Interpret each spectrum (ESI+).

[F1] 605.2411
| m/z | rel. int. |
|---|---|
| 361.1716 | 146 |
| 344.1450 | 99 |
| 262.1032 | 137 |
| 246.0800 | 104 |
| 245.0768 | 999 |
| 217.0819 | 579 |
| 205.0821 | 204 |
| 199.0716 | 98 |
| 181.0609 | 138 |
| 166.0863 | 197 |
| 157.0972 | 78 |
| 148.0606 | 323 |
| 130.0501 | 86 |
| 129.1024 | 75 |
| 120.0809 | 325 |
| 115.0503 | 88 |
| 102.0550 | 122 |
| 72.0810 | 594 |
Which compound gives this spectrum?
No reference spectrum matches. Tentative formulas, best first: C23H37N6O13+, score 0.13. Low-mass fragments fit 157.0972 C7H13N2O2+, 148.0606 C5H10NO4+, 130.0501 C5H8NO3+, 129.1024 C6H13N2O+, 120.0809 C8H10N+, 115.0503 C4H7N2O2+, 102.0550 C4H8NO2+, 72.0810 C4H10N+. Possible markers: 120.0809 (phenylalanine immonium). Elutes at 30 s.

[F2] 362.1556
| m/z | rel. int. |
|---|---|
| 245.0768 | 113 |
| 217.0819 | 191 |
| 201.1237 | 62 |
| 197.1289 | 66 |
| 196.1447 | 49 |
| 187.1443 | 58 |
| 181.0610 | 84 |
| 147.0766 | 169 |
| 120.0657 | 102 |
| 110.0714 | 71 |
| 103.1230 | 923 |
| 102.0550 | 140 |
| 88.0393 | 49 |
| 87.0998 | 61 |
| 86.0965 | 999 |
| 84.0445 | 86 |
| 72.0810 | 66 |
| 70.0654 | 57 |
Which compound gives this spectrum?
C14H24N3O8+; most likely C14H23N3O8 as [M+H]+. No structure assigned. Estimated probability 0.90. Elutes at 30 s.
Peak formulas, by exact mass: 70.0654: C4H8N+ | 72.0810: C4H10N+ | 84.0445: C4H6NO+ | 86.0965: C5H12N+ | 88.0393: C3H6NO2+ | 102.0550: C4H8NO2+ | 103.1230: C5H15N2+ | 110.0714: C5H8N3+ | 120.0657: C4H10NO3+ | 147.0766: C5H11N2O3+ | 181.0610: C8H9N2O3+ loss of C6H15NO5 | 187.1443: C9H19N2O2+ loss of C5H5NO6 | 196.1447: C10H18N3O+ loss of C4H6O7 | 197.1289: C10H17N2O2+ loss of C4H7NO6 | 201.1237: C9H17N2O3+ loss of C5H7NO5 | 217.0819: C8H13N2O5+ loss of C6H11NO3 | 245.0768: C9H13N2O6+ loss of C5H11NO2

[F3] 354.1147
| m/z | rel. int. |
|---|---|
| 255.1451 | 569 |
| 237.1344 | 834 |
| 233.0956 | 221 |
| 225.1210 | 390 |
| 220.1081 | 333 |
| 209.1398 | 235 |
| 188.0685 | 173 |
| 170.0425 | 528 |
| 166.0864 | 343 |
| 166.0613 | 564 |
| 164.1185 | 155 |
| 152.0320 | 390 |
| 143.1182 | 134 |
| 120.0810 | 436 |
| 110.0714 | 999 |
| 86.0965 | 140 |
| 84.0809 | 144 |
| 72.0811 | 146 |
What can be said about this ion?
C12H24N3O5S2+; most likely C12H23N3O5S2 as [M+H]+. No structure assigned. Class: Carboxylic acids and derivatives. This scan alone may not settle the call. Estimated probability 0.90. Elutes at 31 s.
Structure candidates for C12H23N3O5S2 [M+H]+, most likely first: CC(C)CC(NC(=O)C(N)CSSCC(N)C(=O)O)C(=O)O (in silico), p=0.09 | CCC(C)C(NC(=O)C(N)CSSCC(N)C(=O)O)C(=O)O (in silico), p=0.06 | not listed, p=0.85
Peak formulas, by exact mass: 72.0811: C4H10N+ | 84.0809: C5H10N+ | 86.0965: C5H12N+ | 110.0714: C5H8N3+ | 120.0810: C8H10N+ | 143.1182: C7H15N2O+ | 152.0320: C3H10N3S2+ | 164.1185: C9H14N3+ loss of C3H10O5S2 | 166.0613: C7H8N3O2+ loss of C5H16O3S2 | 166.0864: C9H12NO2+ loss of C3H12N2O3S2 | 170.0425: C3H12N3OS2+ loss of C9H12O4 | 220.1081: C11H14N3O2+ loss of CH10O3S2 | 233.0956: C9H17N2O3S+ loss of C3H7NO2S

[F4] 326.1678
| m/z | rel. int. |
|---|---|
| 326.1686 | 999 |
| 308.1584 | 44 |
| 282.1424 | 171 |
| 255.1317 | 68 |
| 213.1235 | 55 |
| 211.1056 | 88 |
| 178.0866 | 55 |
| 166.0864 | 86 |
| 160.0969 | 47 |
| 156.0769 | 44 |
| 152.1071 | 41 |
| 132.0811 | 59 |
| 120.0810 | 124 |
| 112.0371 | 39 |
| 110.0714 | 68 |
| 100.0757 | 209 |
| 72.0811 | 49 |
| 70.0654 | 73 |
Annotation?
C13H25N3NaO5+; most likely C13H25N3O5 as [M+Na]+. No structure assigned. Another ion of the same compound would help confirm this. Estimated probability 0.83. Elutes at 35 s.
Peak formulas, by exact mass: 70.0654: C4H8N+ | 72.0811: C4H10N+ | 100.0757: C5H10NO+ | 110.0714: C5H8N3+ | 112.0371: C3H7NNaO2+ | 120.0810: C8H10N+ | 132.0811: C9H10N+ loss of C4H15N2NaO5 | 152.1071: C9H14NO+ loss of C4H11N2NaO4 | 156.0769: C6H10N3O2+ loss of C7H15NaO3 | 160.0969: C7H14NO3+ loss of C6H11N2NaO2 | 166.0864: C9H12NO2+ loss of C4H13N2NaO3 | 178.0866: C10H12NO2+ loss of C3H13N2NaO3 | 211.1056: C8H16N2NaO3+ loss of C5H9NO2 | 213.1235: C10H17N2O3+ loss of C3H8NNaO2 | 255.1317: C10H20N2NaO4+ loss of C3H5NO | 282.1424: C11H21N3NaO4+ loss of C2H4O | 308.1584: C13H23N3NaO4+ loss of H2O | 326.1686: C13H25N3NaO5+ (precursor)

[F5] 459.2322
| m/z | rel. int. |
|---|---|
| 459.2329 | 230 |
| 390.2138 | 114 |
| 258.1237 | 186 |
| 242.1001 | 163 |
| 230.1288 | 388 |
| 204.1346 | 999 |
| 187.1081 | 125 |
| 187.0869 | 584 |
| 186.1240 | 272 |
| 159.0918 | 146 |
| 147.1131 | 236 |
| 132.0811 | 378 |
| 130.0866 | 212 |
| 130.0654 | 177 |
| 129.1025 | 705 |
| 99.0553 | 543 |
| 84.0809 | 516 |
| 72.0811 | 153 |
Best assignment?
C20H32N6NaO5+; most likely C20H32N6O5 as [M+Na]+. No structure assigned. Class: Polypeptides. This scan alone may not settle the call. Estimated probability 0.90. Elutes at 36 s.
Structure candidates for C20H32N6O5 [M+Na]+, most likely first: CCC(C)C(NC(=O)C(N)Cc1cnc[nH]1)C(=O)N1CCCC1C(=O)NC(C)C(=O)O (in silico), p=0.06 | CC(C)CC(NC(=O)C(N)Cc1cnc[nH]1)C(=O)N1CCCC1C(=O)NC(C)C(=O)O (in silico), p=0.04 | not listed, p=0.90
Peak formulas, by exact mass: 72.0811: C4H10N+ | 84.0809: C5H10N+ | 99.0553: C4H7N2O+ | 129.1025: C6H13N2O+ | 130.0654: C9H8N+ | 130.0866: C6H12NO2+ | 132.0811: C9H10N+ | 147.1131: C6H15N2O2+ | 159.0918: C10H11N2+ | 186.1240: C8H16N3O2+ | 187.0869: C11H11N2O+ | 187.1081: C8H15N2O3+ | 204.1346: C8H18N3O3+ | 230.1288: C13H16N3O+ | 242.1001: C9H17NNaO5+ | 258.1237: C14H16N3O2+ | 390.2138: C19H28N5O4+ loss of CH4NNaO | 459.2329: C20H32N6NaO5+ (precursor)

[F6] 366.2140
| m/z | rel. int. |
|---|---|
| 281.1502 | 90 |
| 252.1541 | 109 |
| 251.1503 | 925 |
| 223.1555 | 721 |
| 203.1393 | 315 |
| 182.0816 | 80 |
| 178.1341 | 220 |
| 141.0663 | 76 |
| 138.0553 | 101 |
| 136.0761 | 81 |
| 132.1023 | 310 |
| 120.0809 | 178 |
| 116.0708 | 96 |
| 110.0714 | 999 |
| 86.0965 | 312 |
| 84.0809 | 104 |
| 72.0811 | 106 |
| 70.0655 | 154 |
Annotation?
[M+H]+ of C17H27N5O4; a weak lead is CC(C)CC(N)C(=O)NC(Cc1cnc[nH]1)C(=O)N1CCCC1C(=O)O or something close to it. Estimated probability 0.51. Elutes at 38 s.
Structure candidates for C17H27N5O4 [M+H]+, most likely first: CC(C)CC(N)C(=O)NC(Cc1cnc[nH]1)C(=O)N1CCCC1C(=O)O, p=0.04 | CC(C)CC(NC(=O)C(N)Cc1cnc[nH]1)C(=O)N1CCCC1C(=O)O, p=0.04 | CCC(C)C(NC(=O)C(N)Cc1cnc[nH]1)C(=O)N1CCCC1C(=O)O, p=0.04 | not listed, p=0.88
Peak formulas, by exact mass: 70.0655: C4H8N+ | 72.0811: C4H10N+ | 84.0809: C5H10N+ | 86.0965: C5H12N+ | 110.0714: C5H8N3+ | 116.0708: C5H10NO2+ | 120.0809: C8H10N+ | 132.1023: C6H14NO2+ | 136.0761: C8H10NO+ | 138.0553: C7H8NO2+ | 141.0663: C6H9N2O2+ | 178.1341: C10H16N3+ loss of C7H12N2O4 | 182.0816: C9H12NO3+ loss of C8H16N4O | 203.1393: C9H19N2O3+ loss of C8H9N3O | 223.1555: C11H19N4O+ loss of C6H9NO3 | 251.1503: C12H19N4O2+ loss of C5H9NO2 | 281.1502: C14H21N2O4+ loss of C3H7N3

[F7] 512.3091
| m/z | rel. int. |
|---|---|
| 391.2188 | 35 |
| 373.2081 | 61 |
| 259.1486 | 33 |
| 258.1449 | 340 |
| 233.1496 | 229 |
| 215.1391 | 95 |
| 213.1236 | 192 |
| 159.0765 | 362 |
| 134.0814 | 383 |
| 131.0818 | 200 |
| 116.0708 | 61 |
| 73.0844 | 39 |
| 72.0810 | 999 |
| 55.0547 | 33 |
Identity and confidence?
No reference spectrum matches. Formula: undetermined. Low-mass fragments fit 159.0765 C6H11N2O3+, 134.0814 C5H12NO3+, 131.0818 C5H11N2O2+, 116.0708 C5H10NO2+, 72.0810 C4H10N+. Elutes at 44 s.

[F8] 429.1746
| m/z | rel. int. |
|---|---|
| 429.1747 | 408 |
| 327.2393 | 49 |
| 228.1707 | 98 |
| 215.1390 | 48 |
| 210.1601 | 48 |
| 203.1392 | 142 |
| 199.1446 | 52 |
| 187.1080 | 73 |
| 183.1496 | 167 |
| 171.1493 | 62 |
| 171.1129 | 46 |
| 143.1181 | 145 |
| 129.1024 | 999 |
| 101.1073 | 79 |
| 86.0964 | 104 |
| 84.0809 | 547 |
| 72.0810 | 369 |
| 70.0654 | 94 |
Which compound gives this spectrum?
C16H30KN4O7+; most likely C16H30N4O7 as [M+K]+. No structure assigned. Another ion of the same compound would help confirm this. Estimated probability 0.74. Elutes at 44 s.
Peak formulas, by exact mass: 70.0654: C4H8N+ | 72.0810: C4H10N+ | 84.0809: C5H10N+ | 86.0964: C5H12N+ | 101.1073: C5H13N2+ | 129.1024: C6H13N2O+ | 143.1181: C7H15N2O+ | 171.1129: C8H15N2O2+ | 171.1493: C9H19N2O+ | 183.1496: C10H19N2O+ | 187.1080: C8H15N2O3+ | 199.1446: C10H19N2O2+ | 203.1392: C9H19N2O3+ | 210.1601: C11H20N3O+ | 215.1390: C10H19N2O3+ | 228.1707: C11H22N3O2+ | 429.1747: C16H30KN4O7+ (precursor)

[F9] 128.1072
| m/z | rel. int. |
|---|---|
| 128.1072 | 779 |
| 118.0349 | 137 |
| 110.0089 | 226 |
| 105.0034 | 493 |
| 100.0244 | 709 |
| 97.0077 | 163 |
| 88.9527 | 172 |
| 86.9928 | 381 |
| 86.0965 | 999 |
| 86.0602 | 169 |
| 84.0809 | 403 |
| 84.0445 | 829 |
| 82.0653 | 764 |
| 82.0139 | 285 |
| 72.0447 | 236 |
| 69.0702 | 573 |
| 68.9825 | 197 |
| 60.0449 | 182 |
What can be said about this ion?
Tentative composition C7H14NO+. Possibly formed in the source. Estimated probability 0.78. Elutes at 48 s.
Peak formulas, by exact mass: 60.0449: C2H6NO+ loss of C5H8 | 69.0702: C5H9+ loss of C2H5NO | 72.0447: C3H6NO+ loss of C4H8 | 82.0653: C5H8N+ loss of C2H6O | 84.0445: C4H6NO+ loss of C3H8 | 84.0809: C5H10N+ loss of C2H4O | 86.0602: C4H8NO+ loss of C3H6 | 86.0965: C5H12N+ loss of C2H2O | 128.1072: C7H14NO+ (precursor)

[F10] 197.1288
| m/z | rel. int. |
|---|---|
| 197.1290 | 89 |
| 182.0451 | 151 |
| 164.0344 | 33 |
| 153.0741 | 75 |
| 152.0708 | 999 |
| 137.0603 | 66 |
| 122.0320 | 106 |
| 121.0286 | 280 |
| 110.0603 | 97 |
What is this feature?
Tentative composition C10H17N2O2+. Estimated probability 0.51. Elutes at 49 s.
Structure candidates for C10H13NO2 [M+NH4]+, most likely first: Salsolinol, CC1NCCc2cc(O)c(O)cc21, p=0.36 | 3,4-Methylenedioxyamphetamine (MDA), CC(N)Cc1ccc2c(c1)OCO2, p=0.03 | not listed, p=0.61
Peak formulas, by exact mass: 110.0603: C6H8NO+ loss of C4H9NO | 137.0603: C8H9O2+ loss of C2H8N2 | 152.0708: C8H10NO2+ loss of C2H7N | 197.1290: C10H17N2O2+ (precursor)

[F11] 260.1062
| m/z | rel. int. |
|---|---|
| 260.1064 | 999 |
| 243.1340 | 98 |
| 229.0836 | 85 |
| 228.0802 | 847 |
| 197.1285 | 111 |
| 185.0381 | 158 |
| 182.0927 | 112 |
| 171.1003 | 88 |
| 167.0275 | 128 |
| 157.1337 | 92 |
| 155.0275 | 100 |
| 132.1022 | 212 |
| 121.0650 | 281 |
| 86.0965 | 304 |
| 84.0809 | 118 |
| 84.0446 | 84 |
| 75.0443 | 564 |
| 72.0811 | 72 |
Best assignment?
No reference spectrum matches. Tentative formulas, best first: C10H18N3O3S+, score 0.83. The first would be C10H17N3O3S as [M+H]+. If C10H18N3O3S+: peaks explained: 228.0802 C9H14N3O2S+, 197.1285 C10H17N2O2+, 185.0381 C7H9N2O2S+, 182.0927 C8H12N3O2+, 167.0275 C7H7N2OS+, 157.1337 C8H17N2O+, 155.0275 C6H7N2OS+, 132.1022 C6H14NO2+, 121.0650 C8H9O+, 86.0965 C5H12N+, 84.0809 C5H10N+, 84.0446 C4H6NO+, 75.0443 C3H7O2+, 72.0811 C4H10N+. Precursor loses CH4O to 228.0802. Elutes at 51 s.

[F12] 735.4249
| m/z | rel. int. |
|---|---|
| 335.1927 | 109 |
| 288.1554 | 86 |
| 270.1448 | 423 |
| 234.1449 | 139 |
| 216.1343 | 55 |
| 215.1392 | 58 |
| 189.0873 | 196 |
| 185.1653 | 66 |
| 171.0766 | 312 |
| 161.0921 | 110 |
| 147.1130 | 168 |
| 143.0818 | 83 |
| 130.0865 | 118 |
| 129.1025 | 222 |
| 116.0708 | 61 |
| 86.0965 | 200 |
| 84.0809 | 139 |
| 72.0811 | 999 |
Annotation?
Tentative composition C31H59N8O12+. Class: Polypeptides. Estimated probability 0.77. Elutes at 53 s.
Peak formulas, by exact mass: 72.0811: C4H10N+ | 84.0809: C5H10N+ | 86.0965: C5H12N+ | 116.0708: C5H10NO2+ | 129.1025: C6H13N2O+ | 130.0865: C6H12NO2+ | 143.0818: C6H11N2O2+ | 147.1130: C6H15N2O2+ | 161.0921: C6H13N2O3+ | 171.0766: C7H11N2O3+ | 185.1653: C10H21N2O+ | 189.0873: C7H13N2O4+ | 215.1392: C10H19N2O3+ | 216.1343: C9H18N3O3+ | 234.1449: C9H20N3O4+ | 270.1448: C12H20N3O4+ | 288.1554: C12H22N3O5+ | 335.1927: C13H27N4O6+

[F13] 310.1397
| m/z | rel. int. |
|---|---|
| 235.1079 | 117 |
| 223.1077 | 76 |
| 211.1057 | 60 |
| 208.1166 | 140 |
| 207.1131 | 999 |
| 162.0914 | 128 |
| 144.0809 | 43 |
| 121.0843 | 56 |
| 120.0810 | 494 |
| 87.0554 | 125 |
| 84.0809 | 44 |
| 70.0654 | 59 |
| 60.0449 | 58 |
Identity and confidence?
[M+H]+ of C14H19N3O5; probably Ser-Phe-Gly, NC(CO)C(=O)NC(Cc1ccccc1)C(=O)NCC(=O)O or a near isomer. Class: Polypeptides. Estimated probability 0.71. Elutes at 54 s.
Structure candidates for C14H19N3O5 [M+H]+, most likely first: Ser-Phe-Gly, NC(CO)C(=O)NC(Cc1ccccc1)C(=O)NCC(=O)O, p=0.71 | not listed, p=0.29
Peak formulas, by exact mass: 60.0449: C2H6NO+ | 70.0654: C4H8N+ | 84.0809: C5H10N+ | 87.0554: C3H7N2O+ | 120.0810: C8H10N+ loss of C6H10N2O5 | 144.0809: C10H10N+ loss of C4H10N2O5 | 162.0914: C10H12NO+ loss of C4H8N2O4 | 207.1131: C11H15N2O2+ loss of C3H5NO3 | 223.1077: C11H15N2O3+ loss of C3H5NO2 | 235.1079: C12H15N2O3+ loss of C2H5NO2

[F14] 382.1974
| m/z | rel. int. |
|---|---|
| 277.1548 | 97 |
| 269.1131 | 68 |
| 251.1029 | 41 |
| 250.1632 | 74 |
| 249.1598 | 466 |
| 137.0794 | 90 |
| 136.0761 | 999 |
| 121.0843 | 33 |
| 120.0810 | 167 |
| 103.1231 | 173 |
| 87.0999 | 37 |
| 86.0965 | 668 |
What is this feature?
C18H28N3O6+; most likely C18H27N3O6 as [M+H]+. No structure assigned. Estimated probability 0.99. Elutes at 55 s.
Structure candidates for C18H27N3O6 [M+H]+, most likely first: Leu-Tyr-Ser, CC(C)CC(N)C(=O)NC(Cc1ccc(O)cc1)C(=O)NC(CO)C(=O)O, p=0.30 | Ile-Tyr-Ser, CCC(C)C(N)C(=O)NC(Cc1ccc(O)cc1)C(=O)NC(CO)C(=O)O, p=0.04 | not listed, p=0.66
Peak formulas, by exact mass: 86.0965: C5H12N+ | 103.1231: C5H15N2+ | 120.0810: C8H10N+ | 136.0761: C8H10NO+ | 249.1598: C14H21N2O2+ loss of C4H7NO4 | 251.1029: C12H15N2O4+ loss of C6H13NO2 | 269.1131: C12H17N2O5+ loss of C6H11NO | 277.1548: C15H21N2O3+ loss of C3H7NO3

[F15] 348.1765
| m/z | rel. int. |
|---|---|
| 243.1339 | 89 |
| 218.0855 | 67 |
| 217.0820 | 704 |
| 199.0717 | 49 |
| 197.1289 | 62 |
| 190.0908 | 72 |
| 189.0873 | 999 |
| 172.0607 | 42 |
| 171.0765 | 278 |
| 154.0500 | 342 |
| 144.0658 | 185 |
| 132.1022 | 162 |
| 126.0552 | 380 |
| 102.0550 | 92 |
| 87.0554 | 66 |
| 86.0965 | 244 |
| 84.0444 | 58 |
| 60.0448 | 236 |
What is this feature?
[M+H]+ of C14H25N3O7; a weak lead is Ser-Glu-Ile, CCC(C)C(NC(=O)C(CCC(=O)O)NC(=O)C(N)CO)C(=O)O or something close to it. Class: Carboxylic acids and derivatives. Estimated probability 0.52. Elutes at 56 s.
Structure candidates for C14H25N3O7 [M+H]+, most likely first: Ser-Glu-Leu, CC(C)CC(NC(=O)C(CCC(=O)O)NC(=O)C(N)CO)C(=O)O, p=0.24 | Ser-Glu-Ile, CCC(C)C(NC(=O)C(CCC(=O)O)NC(=O)C(N)CO)C(=O)O, p=0.07 | not listed, p=0.69
Peak formulas, by exact mass: 60.0448: C2H6NO+ | 84.0444: C4H6NO+ | 86.0965: C5H12N+ | 87.0554: C3H7N2O+ | 102.0550: C4H8NO2+ | 126.0552: C6H8NO2+ | 132.1022: C6H14NO2+ | 144.0658: C6H10NO3+ | 154.0500: C7H8NO3+ loss of C7H18N2O4 | 171.0765: C7H11N2O3+ loss of C7H15NO4 | 172.0607: C7H10NO4+ loss of C7H16N2O3 | 189.0873: C7H13N2O4+ loss of C7H13NO3 | 197.1289: C10H17N2O2+ loss of C4H9NO5 | 199.0717: C8H11N2O4+ loss of C6H15NO3 | 217.0820: C8H13N2O5+ loss of C6H13NO2 | 243.1339: C11H19N2O4+ loss of C3H7NO3

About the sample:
Sample origin: Homo sapiens
Instrument: Q Exactive
Preparation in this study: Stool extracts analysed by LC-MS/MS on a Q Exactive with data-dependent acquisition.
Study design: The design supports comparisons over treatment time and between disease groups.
Run details: clinical group: Crohn's disease; material: feces; time: week 2
Study: Untargeted Metabolomics Samples UCSD
